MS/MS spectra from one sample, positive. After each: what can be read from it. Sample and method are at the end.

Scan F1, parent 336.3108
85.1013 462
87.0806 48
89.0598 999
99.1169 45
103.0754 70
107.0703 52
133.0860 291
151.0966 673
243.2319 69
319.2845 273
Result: Likely Triethylene Glycol Monododecyl Ether, CCCCCCCCCCCCOCCOCCOCCO or a close isomer (C18H38O4, [M+NH4]+). Likely class: Organooxygen compounds. Estimated probability 0.72. Elutes at 11.0 min.
Structure candidates for C18H38O4 [M+NH4]+, most likely first: Triethylene Glycol Monododecyl Ether, CCCCCCCCCCCCOCCOCCOCCO 0.72 | 2-[2-[2-(10-methylundecoxy)ethoxy]ethoxy]ethanol, CC(C)CCCCCCCCCOCCOCCOCCO 0.06 | 2-[2-[2-(3-methylundecoxy)ethoxy]ethoxy]ethanol, CCCCCCCCC(C)CCOCCOCCOCCO 0.05 | 2-[2-[2-(9-methylundecoxy)ethoxy]ethoxy]ethanol, CCC(C)CCCCCCCCOCCOCCOCCO 0.04 | 2-[2-[2-(5-methylundecoxy)ethoxy]ethoxy]ethanol, CCCCCCC(C)CCCCOCCOCCOCCO 0.03 | other 0.10
Fragment ions: 85.1013 C6H13+ | 87.0806 C5H11O+ | 99.1169 C7H15+ | 103.0754 C5H11O2+ | 107.0703 C4H11O3+ | 151.0966 C6H15O4+ | 243.2319 C15H31O2+ (loss of C3H11NO2) | 319.2845 C18H39O4+ (loss of NH3)

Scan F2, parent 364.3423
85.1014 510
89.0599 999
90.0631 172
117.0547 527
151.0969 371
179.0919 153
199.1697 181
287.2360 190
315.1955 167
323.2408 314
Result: C20H46NO4+; most likely C20H42O4 as [M+NH4]+. No structure assigned. Estimated probability 0.75. Elutes at 11.1 min.
Structure candidates for C20H42O4 [M+NH4]+, most likely first: 2-[2-(2-tetradecoxyethoxy)ethoxy]ethanol, CCCCCCCCCCCCCCOCCOCCOCCO 0.45 | other 0.55
Fragment ions: 85.1014 C6H13+ | 117.0547 C5H9O3+ | 151.0969 C6H15O4+ | 199.1697 C12H23O2+

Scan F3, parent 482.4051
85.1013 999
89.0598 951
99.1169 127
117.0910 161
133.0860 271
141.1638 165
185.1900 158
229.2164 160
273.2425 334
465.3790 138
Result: Tentatively CCCCCCCCCCCCCOCCOCCOCCOCCOCCOCCO or a related isomer (C25H52O7, [M+NH4]+). Likely class: Organooxygen compounds. Estimated probability 0.51. Elutes at 11.0 min.
Fragment ions: 85.1013 C6H13+ | 99.1169 C7H15+ | 117.0910 C6H13O2+ | 141.1638 C10H21+ | 185.1900 C12H25O+ | 229.2164 C14H29O2+ | 465.3790 C25H53O7+ (loss of NH3)

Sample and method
Source given for the study: environmental samples
MS platform: Q Exactive
Study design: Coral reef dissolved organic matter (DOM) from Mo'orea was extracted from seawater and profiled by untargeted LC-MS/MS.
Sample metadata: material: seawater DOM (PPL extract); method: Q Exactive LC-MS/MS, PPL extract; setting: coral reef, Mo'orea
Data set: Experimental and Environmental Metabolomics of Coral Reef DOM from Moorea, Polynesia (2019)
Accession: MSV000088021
